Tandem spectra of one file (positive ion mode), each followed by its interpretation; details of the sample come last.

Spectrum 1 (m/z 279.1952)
mz 204.0435 abund 100
mz 124.0868 abund 57
mz 109.0646 abund 52 "C7H9O+"
mz 156.0114 abund 44
mz 279.1927 abund 43 "C17H27O3+ (precursor)"
mz 95.0855 abund 42 "C7H11+"
mz 81.0701 abund 38 "C6H9+"
mz 93.0699 abund 36 "C7H9+"
mz 107.0853 abund 32 "C8H11+"
mz 135.0802 abund 31 "C9H11O+"
mz 109.1011 abund 30 "C8H13+"
mz 261.1476 abund 28
mz 67.0545 abund 27 "C5H7+"
mz 105.0698 abund 25 "C8H9+"
mz 163.1118 abund 25 "C11H15O+"
mz 121.1011 abund 25 "C9H13+"
mz 111.0804 abund 25 "C7H11O+"
mz 149.0961 abund 24 "C10H13O+"
Ion C17H27O3+, likely [M+H]+ of C17H26O3; structure open. Retention 4.6 min.

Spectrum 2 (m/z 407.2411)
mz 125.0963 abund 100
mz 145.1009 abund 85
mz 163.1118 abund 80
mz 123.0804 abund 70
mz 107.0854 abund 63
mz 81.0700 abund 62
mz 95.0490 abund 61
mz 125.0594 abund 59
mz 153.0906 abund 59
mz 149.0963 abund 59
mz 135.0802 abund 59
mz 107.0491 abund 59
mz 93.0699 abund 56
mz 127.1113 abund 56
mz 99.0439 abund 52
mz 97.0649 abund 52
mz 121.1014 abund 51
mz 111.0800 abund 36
Candidate ion formulas, none certain: C23H35O6+ (score 0.60, explains 100%). If right, neutral C23H34O6, [M+H]+. Assuming C23H35O6+: fragments: 163.1118 C11H15O+, 153.0906 C9H13O2+, 149.0963 C10H13O+, 145.1009 C11H13+, 135.0802 C9H11O+, 127.1113 C8H15O+, 125.0963 C8H13O+, 125.0594 C7H9O2+, 123.0804 C8H11O+, 121.1014 C9H13+, 111.0800 C7H11O+, 107.0854 C8H11+, 107.0491 C7H7O+, 99.0439 C5H7O2+, 97.0649 C6H9O+, 95.0490 C6H7O+, 93.0699 C7H9+, 81.0700 C6H9+. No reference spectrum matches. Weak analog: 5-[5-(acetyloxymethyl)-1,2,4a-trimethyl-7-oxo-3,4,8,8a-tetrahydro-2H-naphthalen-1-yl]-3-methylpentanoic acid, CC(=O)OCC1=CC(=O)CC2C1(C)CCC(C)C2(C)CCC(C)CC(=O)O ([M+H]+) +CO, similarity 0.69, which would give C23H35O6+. Retention 4.3 min.

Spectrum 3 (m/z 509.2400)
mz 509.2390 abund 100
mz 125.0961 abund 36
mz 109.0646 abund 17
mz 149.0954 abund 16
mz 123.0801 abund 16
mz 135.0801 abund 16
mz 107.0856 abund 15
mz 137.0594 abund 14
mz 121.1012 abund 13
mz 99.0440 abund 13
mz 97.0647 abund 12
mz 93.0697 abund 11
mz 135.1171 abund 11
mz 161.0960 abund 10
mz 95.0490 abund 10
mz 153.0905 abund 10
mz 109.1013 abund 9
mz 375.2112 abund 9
Small ions: 135.1171 C10H15+, 135.0801 C9H11O+, 125.0961 C8H13O+, 123.0801 C8H11O+, 121.1012 C9H13+, 109.1013 C8H13+, 109.0646 C7H9O+, 107.0856 C8H11+, 99.0440 C5H7O2+, 97.0647 C6H9O+, 95.0490 C6H7O+, 93.0697 C7H9+. No confident formula. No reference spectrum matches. Retention 4.4 min.

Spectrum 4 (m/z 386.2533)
mz 97.1010 abund 100 "C7H13+"
mz 125.0959 abund 99 "C8H13O+"
mz 189.1117 abund 58 "C9H17O4+"
mz 83.0856 abund 37 "C6H11+"
mz 107.0853 abund 29 "C8H11+"
mz 137.0597 abund 28 "C8H9O2+"
mz 81.0699 abund 27 "C6H9+"
mz 55.0547 abund 27 "C4H7+"
mz 79.0542 abund 19 "C6H7+"
mz 95.0855 abund 18 "C7H11+"
mz 67.0546 abund 17 "C5H7+"
mz 123.0802 abund 14 "C8H11O+"
mz 171.1018 abund 14 "C9H15O3+"
mz 93.0699 abund 13 "C7H9+"
mz 167.0703 abund 12 "C9H11O3+"
mz 153.0905 abund 12 "C9H13O2+"
mz 111.0802 abund 11 "C7H11O+"
mz 69.0701 abund 11 "C5H9+"
Best ion formula, uncertain: C20H36NO6+. Retention 4.3 min.

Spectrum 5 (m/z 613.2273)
mz 180.1018 abund 100
mz 167.0702 abund 35 "C9H11O3+"
mz 191.0700 abund 35 "C11H11O3+"
mz 181.0493 abund 34 "C9H9O4+"
mz 151.0389 abund 15 "C8H7O3+"
mz 137.0597 abund 14 "C8H9O2+"
mz 417.1539 abund 7 "C22H25O8+"
mz 173.0590 abund 6 "C11H9O2+"
mz 235.0986 abund 5
mz 387.1432 abund 3
mz 233.0814 abund 3
mz 305.1849 abund 3
mz 263.0895 abund 3
mz 161.0600 abund 3
mz 131.0492 abund 3
mz 195.0656 abund 2
mz 357.1336 abund 2
mz 205.0854 abund 2
Ion C32H37O12+, likely [M+H]+ of C32H36O12; structure open. Class: Furanoid lignans. Retention 4.3 min.

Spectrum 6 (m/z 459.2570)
mz 133.1010 abund 100 "C10H13+"
mz 125.0959 abund 72 "C8H13O+"
mz 151.1117 abund 66 "C10H15O+"
mz 97.1011 abund 62 "C7H13+"
mz 189.1118 abund 48 "C9H17O4+"
mz 107.0853 abund 37 "C8H11+"
mz 161.0961 abund 33 "C11H13O+"
mz 109.1011 abund 32 "C8H13+"
mz 227.1274 abund 31 "C12H19O4+"
mz 179.1063 abund 27 "C11H15O2+"
mz 67.0545 abund 26 "C5H7+"
mz 215.1276 abund 25 "C11H19O4+"
mz 83.0855 abund 24 "C6H11+"
mz 91.0542 abund 21 "C7H7+"
mz 55.0547 abund 20 "C4H7+"
mz 93.0698 abund 18 "C7H9+"
mz 105.0698 abund 16 "C8H9+"
mz 99.0441 abund 14 "C5H7O2+"
Best ion formula, uncertain: C23H39O9+. Retention 4.5 min.

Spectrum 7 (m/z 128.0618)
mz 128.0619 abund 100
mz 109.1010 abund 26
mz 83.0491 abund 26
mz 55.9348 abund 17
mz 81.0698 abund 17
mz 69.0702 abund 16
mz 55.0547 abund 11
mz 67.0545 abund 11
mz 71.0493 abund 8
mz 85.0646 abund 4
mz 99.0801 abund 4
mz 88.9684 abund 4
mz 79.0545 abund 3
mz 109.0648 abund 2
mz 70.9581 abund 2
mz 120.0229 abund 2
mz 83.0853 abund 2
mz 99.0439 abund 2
Small ions: 79.0545 C6H7+, 67.0545 C5H7+. No confident formula. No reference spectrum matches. Retention 4.4 min.

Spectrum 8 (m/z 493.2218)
mz 137.0596 abund 100 "C8H9O2+"
mz 151.0752 abund 31 "C9H11O2+"
mz 163.0753 abund 25 "C10H11O2+"
mz 287.1271 abund 16 "C17H19O4+"
mz 255.1002 abund 11
mz 227.1068 abund 10 "C15H15O2+"
mz 189.0910 abund 8 "C12H13O2+"
mz 285.1113 abund 7 "C17H17O4+"
mz 165.0908 abund 6 "C10H13O2+"
mz 131.0490 abund 6 "C9H7O+"
mz 149.0597 abund 5 "C9H9O2+"
mz 91.0542 abund 5 "C7H7+"
mz 175.0752 abund 4 "C11H11O2+"
mz 99.0440 abund 4 "C5H7O2+"
mz 133.0645 abund 4 "C9H9O+"
mz 125.0959 abund 4 "C8H13O+"
mz 177.0906 abund 4 "C11H13O2+"
mz 119.0490 abund 4
Best ion formula, uncertain: C29H33O7+. Retention 4.5 min.

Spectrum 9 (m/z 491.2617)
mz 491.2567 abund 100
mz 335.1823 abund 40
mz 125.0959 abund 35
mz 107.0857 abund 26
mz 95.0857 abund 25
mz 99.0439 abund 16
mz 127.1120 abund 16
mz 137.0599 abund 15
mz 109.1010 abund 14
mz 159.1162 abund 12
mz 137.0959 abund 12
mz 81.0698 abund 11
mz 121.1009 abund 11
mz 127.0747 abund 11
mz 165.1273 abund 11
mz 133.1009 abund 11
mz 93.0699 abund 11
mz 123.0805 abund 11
Small ions: 165.1273 C11H17O+, 159.1162 C12H15+, 137.0959 C9H13O+, 137.0599 C8H9O2+, 133.1009 C10H13+, 127.1120 C8H15O+, 125.0959 C8H13O+, 123.0805 C8H11O+, 121.1009 C9H13+, 109.1010 C8H13+, 107.0857 C8H11+, 99.0439 C5H7O2+, 95.0857 C7H11+, 93.0699 C7H9+, 81.0698 C6H9+. Candidate ion formulas, none certain: C25H40NaO8+ (score 0.19, explains 100%). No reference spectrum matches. Retention 4.6 min.

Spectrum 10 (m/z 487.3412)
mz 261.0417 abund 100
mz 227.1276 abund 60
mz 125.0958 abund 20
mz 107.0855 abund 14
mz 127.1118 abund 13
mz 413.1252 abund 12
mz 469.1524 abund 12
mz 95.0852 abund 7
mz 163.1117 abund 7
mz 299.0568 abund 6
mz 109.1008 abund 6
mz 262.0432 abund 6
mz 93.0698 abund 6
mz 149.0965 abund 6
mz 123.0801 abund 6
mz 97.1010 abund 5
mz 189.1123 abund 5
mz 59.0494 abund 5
Ion formula C30H47O5+; adduct and structure open. A better scan would help confirm this. Much of the strong signal is not assigned to this ion. Retention 4.6 min.

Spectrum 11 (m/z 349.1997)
mz 349.1992 abund 100 "C20H29O5+ (precursor)"
mz 107.0855 abund 18 "C8H11+"
mz 99.0440 abund 16 "C5H7O2+"
mz 119.0855 abund 11 "C9H11+"
mz 93.0697 abund 11 "C7H9+"
mz 109.0648 abund 10 "C7H9O+"
mz 149.0964 abund 10 "C10H13O+"
mz 331.1902 abund 10 "C20H27O4+ (loss of H2O)"
mz 133.1010 abund 10 "C10H13+"
mz 105.0697 abund 9 "C8H9+"
mz 145.1007 abund 6 "C11H13+"
mz 95.0853 abund 6 "C7H11+"
mz 135.0802 abund 6 "C9H11O+"
mz 81.0700 abund 6 "C6H9+"
mz 165.0901 abund 6 "C10H13O2+"
mz 123.0800 abund 6 "C8H11O+"
mz 85.0648 abund 5 "C5H9O+"
mz 205.1225 abund 5 "C13H17O2+"
Ion formula C20H29O5+; adduct and structure open. A better scan would help confirm this. Retention 4.5 min.

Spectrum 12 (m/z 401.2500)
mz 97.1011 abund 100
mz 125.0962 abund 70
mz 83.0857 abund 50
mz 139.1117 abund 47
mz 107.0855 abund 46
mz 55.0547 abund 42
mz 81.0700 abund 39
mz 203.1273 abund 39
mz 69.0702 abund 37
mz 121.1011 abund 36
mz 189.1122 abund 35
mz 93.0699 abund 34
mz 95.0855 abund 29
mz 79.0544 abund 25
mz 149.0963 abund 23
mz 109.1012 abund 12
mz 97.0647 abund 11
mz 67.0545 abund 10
Small ions: 149.0963 C10H13O+, 139.1117 C9H15O+, 125.0962 C8H13O+, 121.1011 C9H13+, 109.1012 C8H13+, 107.0855 C8H11+, 97.1011 C7H13+, 97.0647 C6H9O+, 95.0855 C7H11+, 93.0699 C7H9+, 83.0857 C6H11+, 81.0700 C6H9+, 79.0544 C6H7+, 69.0702 C5H9+, 67.0545 C5H7+, 55.0547 C4H7+. No confident formula. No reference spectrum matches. Retention 4.7 min.

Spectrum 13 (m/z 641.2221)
mz 181.0496 abund 100 "C9H9O4+"
mz 167.0701 abund 72 "C9H11O3+"
mz 173.0592 abund 37 "C11H9O2+"
mz 385.1291 abund 11 "C21H21O7+"
mz 235.0957 abund 11 "C13H15O4+"
mz 205.0471 abund 10
mz 417.1536 abund 10 "C22H25O8+"
mz 233.0804 abund 7 "C13H13O4+"
mz 91.9143 abund 6
mz 137.0594 abund 6 "C8H9O2+"
mz 205.0856 abund 6 "C12H13O3+"
mz 490.0246 abund 6
mz 221.0825 abund 6
mz 286.9311 abund 5
mz 208.9832 abund 5
mz 84.0903 abund 5
mz 179.2179 abund 5
mz 84.0118 abund 4
Best ion formula, uncertain: C33H37O13+. Retention 4.3 min.

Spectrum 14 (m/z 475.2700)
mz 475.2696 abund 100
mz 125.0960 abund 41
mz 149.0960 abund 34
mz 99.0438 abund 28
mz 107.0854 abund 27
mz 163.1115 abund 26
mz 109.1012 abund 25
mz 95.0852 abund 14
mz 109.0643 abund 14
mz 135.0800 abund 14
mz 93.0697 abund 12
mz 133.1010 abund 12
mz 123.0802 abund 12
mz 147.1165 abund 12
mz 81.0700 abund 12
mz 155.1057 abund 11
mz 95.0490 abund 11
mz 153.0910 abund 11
Small ions: 163.1115 C11H15O+, 153.0910 C9H13O2+, 149.0960 C10H13O+, 147.1165 C11H15+, 135.0800 C9H11O+, 133.1010 C10H13+, 125.0960 C8H13O+, 123.0802 C8H11O+, 109.1012 C8H13+, 107.0854 C8H11+, 99.0438 C5H7O2+, 95.0852 C7H11+, 95.0490 C6H7O+, 93.0697 C7H9+, 81.0700 C6H9+. Candidate ion formulas, none certain: C28H35N4O3+ (score 0.09, explains 100%). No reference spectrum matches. Retention 4.5 min.

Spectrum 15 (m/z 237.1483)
mz 178.1224 abund 100
mz 109.0646 abund 64 "C7H9O+"
mz 237.1462 abund 62 "C14H21O3+ (precursor)"
mz 81.0700 abund 49 "C6H9+"
mz 95.0854 abund 42 "C7H11+"
mz 135.0805 abund 42 "C9H11O+"
mz 219.1380 abund 35 "C14H19O2+ (loss of H2O)"
mz 121.1012 abund 35 "C9H13+"
mz 107.0855 abund 34 "C8H11+"
mz 95.0491 abund 34 "C6H7O+"
mz 93.0698 abund 30 "C7H9+"
mz 105.0697 abund 16 "C8H9+"
mz 123.0802 abund 15 "C8H11O+"
mz 151.0749 abund 14 "C9H11O2+ (loss of C5H10O)"
mz 151.1109 abund 14 "C10H15O+ (loss of C4H6O2)"
mz 149.0959 abund 14 "C10H13O+ (loss of C4H8O2)"
mz 119.0859 abund 14 "C9H11+"
mz 99.0806 abund 13 "C6H11O+"
Ion formula C14H21O3+; adduct and structure open. Retention 4.7 min.

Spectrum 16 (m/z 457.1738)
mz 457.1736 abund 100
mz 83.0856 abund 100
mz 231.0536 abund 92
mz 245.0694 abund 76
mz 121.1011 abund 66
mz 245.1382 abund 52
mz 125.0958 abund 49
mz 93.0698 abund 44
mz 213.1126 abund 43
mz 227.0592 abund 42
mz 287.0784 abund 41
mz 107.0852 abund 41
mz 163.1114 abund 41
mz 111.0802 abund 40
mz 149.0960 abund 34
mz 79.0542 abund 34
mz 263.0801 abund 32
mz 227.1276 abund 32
Small ions: 163.1114 C11H15O+, 149.0960 C10H13O+, 125.0958 C8H13O+, 121.1011 C9H13+, 111.0802 C7H11O+, 107.0852 C8H11+, 93.0698 C7H9+, 83.0856 C6H11+, 79.0542 C6H7+. Candidate ion formulas, none certain: C19H29N4O7S+ (score 0.15, explains 100%). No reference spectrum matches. Retention 4.4 min.

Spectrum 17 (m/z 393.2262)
mz 393.2259 abund 100 "C20H34NaO6+ (precursor)"
mz 125.0956 abund 42 "C8H13O+"
mz 99.0439 abund 33 "C5H7O2+"
mz 109.0647 abund 29 "C7H9O+"
mz 127.1113 abund 28 "C8H15O+"
mz 123.0805 abund 26 "C8H11O+"
mz 163.1124 abund 26 "C11H15O+"
mz 95.0853 abund 25 "C7H11+"
mz 107.0854 abund 24 "C8H11+"
mz 121.1009 abund 24 "C9H13+"
mz 111.0803 abund 20 "C7H11O+"
mz 161.0958 abund 20 "C11H13O+"
mz 93.0699 abund 19 "C7H9+"
mz 135.0799 abund 19 "C9H11O+"
mz 153.0908 abund 18 "C9H13O2+"
mz 119.0853 abund 18 "C9H11+"
mz 205.1219 abund 18 "C13H17O2+"
mz 95.0487 abund 18 "C6H7O+"
Best ion formula, uncertain: C20H34NaO6+. Retention 4.5 min.

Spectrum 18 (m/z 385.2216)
mz 95.0854 abund 100 "C7H11+"
mz 125.0959 abund 27 "C8H13O+"
mz 97.1010 abund 21 "C7H13+"
mz 109.1011 abund 15 "C8H13+"
mz 385.2213 abund 15 "C20H33O7+ (precursor)"
mz 189.1120 abund 14 "C9H17O4+"
mz 67.0545 abund 12 "C5H7+"
mz 83.0855 abund 10 "C6H11+"
mz 123.0805 abund 8 "C8H11O+"
mz 55.0547 abund 8 "C4H7+"
mz 107.0855 abund 8 "C8H11+"
mz 227.1271 abund 7 "C12H19O4+"
mz 293.2099 abund 6 "C18H29O3+ (loss of C2H4O4)"
mz 93.0698 abund 6 "C7H9+"
mz 99.0805 abund 5 "C6H11O+"
mz 81.0698 abund 5 "C6H9+"
mz 71.0859 abund 5 "C5H11+"
mz 173.1174 abund 5 "C9H17O3+"
Ion C20H33O7+, likely [M+H]+ of C20H32O7; structure open. A better scan would help confirm this. Retention 4.5 min.

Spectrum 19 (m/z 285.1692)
mz 193.1220 abund 100 "C12H17O2+ (loss of C3H8O3)"
mz 81.0336 abund 82 "C5H5O+"
mz 211.1327 abund 59 "C12H19O3+ (loss of C3H6O2)"
mz 85.0284 abund 51 "C4H5O2+"
mz 83.0856 abund 44 "C6H11+"
mz 147.1166 abund 42 "C11H15+"
mz 95.0490 abund 41 "C6H7O+"
mz 175.1118 abund 38 "C12H15O+"
mz 285.1679 abund 34 "C15H25O5+ (precursor)"
mz 119.0853 abund 32 "C9H11+"
mz 157.1015 abund 28 "C12H13+"
mz 81.0699 abund 27 "C6H9+"
mz 111.0801 abund 27 "C7H11O+"
mz 57.0339 abund 24 "C3H5O+"
mz 91.0541 abund 23 "C7H7+"
mz 83.0492 abund 19 "C5H7O+"
mz 105.0698 abund 19 "C8H9+"
mz 121.1011 abund 18 "C9H13+"
Ion C15H25O5+, likely [M+H]+ of C15H24O5; structure open. Class: Fatty Acyls. Retention 4.4 min.
Ranked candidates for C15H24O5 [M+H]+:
- O=C(CCCCCCCc1ccco1)OCC(O)CO (in silico), p=0.11
- CCC=CCC1C(=O)CCC1CC(=O)OCC(O)CO, p=0.10
- not listed, p=0.79

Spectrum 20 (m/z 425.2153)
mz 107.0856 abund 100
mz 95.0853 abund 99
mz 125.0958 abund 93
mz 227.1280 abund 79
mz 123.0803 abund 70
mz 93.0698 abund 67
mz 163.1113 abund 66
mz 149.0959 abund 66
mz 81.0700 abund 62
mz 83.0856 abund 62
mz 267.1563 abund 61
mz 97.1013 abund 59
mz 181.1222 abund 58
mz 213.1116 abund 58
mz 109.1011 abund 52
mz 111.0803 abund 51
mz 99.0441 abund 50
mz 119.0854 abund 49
The ion at 213.1116 would be the monomer if this is a proton-bound dimer. Candidate ion formulas, none certain: C22H33O8+ (score 0.52, explains 91%). Assuming C22H33O8+: fragment formulas: 227.1280 C12H19O4+, 213.1116 C11H17O4+, 181.1222 C11H17O2+, 163.1113 C11H15O+, 149.0959 C10H13O+, 125.0958 C8H13O+, 123.0803 C8H11O+, 119.0854 C9H11+, 111.0803 C7H11O+, 109.1011 C8H13+, 107.0856 C8H11+, 99.0441 C5H7O2+, 97.1013 C7H13+, 95.0853 C7H11+, 93.0698 C7H9+, 83.0856 C6H11+, 81.0700 C6H9+. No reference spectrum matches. Retention 4.6 min.

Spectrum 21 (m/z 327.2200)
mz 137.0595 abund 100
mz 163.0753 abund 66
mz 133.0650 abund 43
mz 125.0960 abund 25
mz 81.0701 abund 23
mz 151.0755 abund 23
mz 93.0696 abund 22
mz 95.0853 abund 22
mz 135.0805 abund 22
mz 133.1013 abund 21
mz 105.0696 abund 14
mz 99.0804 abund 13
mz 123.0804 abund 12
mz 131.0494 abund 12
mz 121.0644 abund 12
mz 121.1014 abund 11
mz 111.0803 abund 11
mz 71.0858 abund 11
Small ions: 135.0805 C9H11O+, 133.1013 C10H13+, 125.0960 C8H13O+, 123.0804 C8H11O+, 121.1014 C9H13+, 121.0644 C8H9O+, 111.0803 C7H11O+, 105.0696 C8H9+, 99.0804 C6H11O+, 95.0853 C7H11+, 93.0696 C7H9+, 81.0701 C6H9+, 71.0858 C5H11+. No confident formula. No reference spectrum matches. Retention 4.7 min.

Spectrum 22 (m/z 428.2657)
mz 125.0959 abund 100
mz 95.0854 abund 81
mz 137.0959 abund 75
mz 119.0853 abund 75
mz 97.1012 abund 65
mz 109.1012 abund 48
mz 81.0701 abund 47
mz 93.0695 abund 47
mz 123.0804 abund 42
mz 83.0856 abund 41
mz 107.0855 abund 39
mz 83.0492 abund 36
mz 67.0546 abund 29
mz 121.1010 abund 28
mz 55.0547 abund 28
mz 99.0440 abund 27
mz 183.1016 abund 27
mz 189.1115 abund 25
Small ions: 137.0959 C9H13O+, 125.0959 C8H13O+, 123.0804 C8H11O+, 121.1010 C9H13+, 119.0853 C9H11+, 109.1012 C8H13+, 107.0855 C8H11+, 99.0440 C5H7O2+, 97.1012 C7H13+, 95.0854 C7H11+, 93.0695 C7H9+, 83.0856 C6H11+, 83.0492 C5H7O+, 81.0701 C6H9+, 67.0546 C5H7+, 55.0547 C4H7+. No confident formula. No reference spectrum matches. Retention 4.7 min.

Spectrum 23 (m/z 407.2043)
mz 233.1145 abund 100 "C12H18NaO3+"
mz 197.0784 abund 57 "C8H14NaO4+"
mz 99.0438 abund 27 "C5H7O2+"
mz 125.0957 abund 16 "C8H13O+"
mz 95.0490 abund 16 "C6H7O+"
mz 107.0851 abund 16 "C8H11+"
mz 81.0701 abund 15 "C6H9+"
mz 109.0646 abund 14 "C7H9O+"
mz 97.0645 abund 14 "C6H9O+"
mz 127.1114 abund 14 "C8H15O+"
mz 83.0493 abund 14 "C5H7O+"
mz 163.1117 abund 12 "C11H15O+"
mz 135.0804 abund 12 "C9H11O+"
mz 121.1013 abund 12 "C9H13+"
mz 93.0699 abund 12 "C7H9+"
mz 105.0699 abund 12 "C8H9+"
mz 123.0801 abund 12 "C8H11O+"
mz 145.1009 abund 11 "C11H13+"
Ion C20H32NaO7+, likely [M+Na]+ of C20H32O7; structure open. Retention 4.6 min.
Ranked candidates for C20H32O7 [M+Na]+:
- CCC1CC(C)C(=O)C=CC=CC(O)C(C)OC(=O)CC(O)C(OC)C1O, p=0.10
- CCC1C(O)C(C)C(=O)C=CC=CCC(C)OC(=O)CC(O)C(OC)C1O, p=0.08
- not listed, p=0.82

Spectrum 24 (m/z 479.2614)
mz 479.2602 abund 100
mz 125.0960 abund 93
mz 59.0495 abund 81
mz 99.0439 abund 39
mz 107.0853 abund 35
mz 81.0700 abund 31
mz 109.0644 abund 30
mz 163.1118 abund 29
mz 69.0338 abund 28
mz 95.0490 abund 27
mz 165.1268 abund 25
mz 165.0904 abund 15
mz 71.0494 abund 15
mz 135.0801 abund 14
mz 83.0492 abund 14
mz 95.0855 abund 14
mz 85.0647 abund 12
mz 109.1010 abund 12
Small ions: 163.1118 C11H15O+, 135.0801 C9H11O+, 125.0960 C8H13O+, 109.1010 C8H13+, 109.0644 C7H9O+, 107.0853 C8H11+, 99.0439 C5H7O2+, 95.0855 C7H11+, 95.0490 C6H7O+, 85.0647 C5H9O+, 83.0492 C5H7O+, 81.0700 C6H9+, 71.0494 C4H7O+, 69.0338 C4H5O+, 59.0495 C3H7O+. Candidate ion formulas, none certain: C26H39O8+ (score 0.25, explains 100%). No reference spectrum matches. Retention 4.4 min.

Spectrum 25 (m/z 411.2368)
mz 411.2368 abund 100 "C22H35O7+ (precursor)"
mz 163.1119 abund 35 "C11H15O+"
mz 93.0699 abund 35 "C7H9+"
mz 95.0854 abund 31 "C7H11+"
mz 123.0801 abund 27 "C8H11O+"
mz 125.0960 abund 27 "C8H13O+"
mz 227.1280 abund 26 "C12H19O4+"
mz 183.1012 abund 26 "C10H15O3+"
mz 121.1013 abund 24 "C9H13+"
mz 107.0854 abund 23 "C8H11+"
mz 209.1171 abund 21 "C12H17O3+"
mz 83.0856 abund 21 "C6H11+"
mz 149.0960 abund 20 "C10H13O+"
mz 133.1010 abund 19 "C10H13+"
mz 145.1006 abund 19 "C11H13+"
mz 135.1169 abund 19 "C10H15+"
mz 81.0700 abund 18 "C6H9+"
mz 99.0442 abund 18 "C5H7O2+"
Best ion formula, uncertain: C22H35O7+. Another ion of the same compound would help confirm this. Retention 4.6 min.

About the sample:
Organism: Homo sapiens
Acquired on: Q Exactive
Extract: ethanol-water (9:1)
Method: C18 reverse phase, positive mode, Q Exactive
Time: visit 2
Material: stool
Treatment: sleep restriction/sleep loss
Project: ONR Primary - Stool
MassIVE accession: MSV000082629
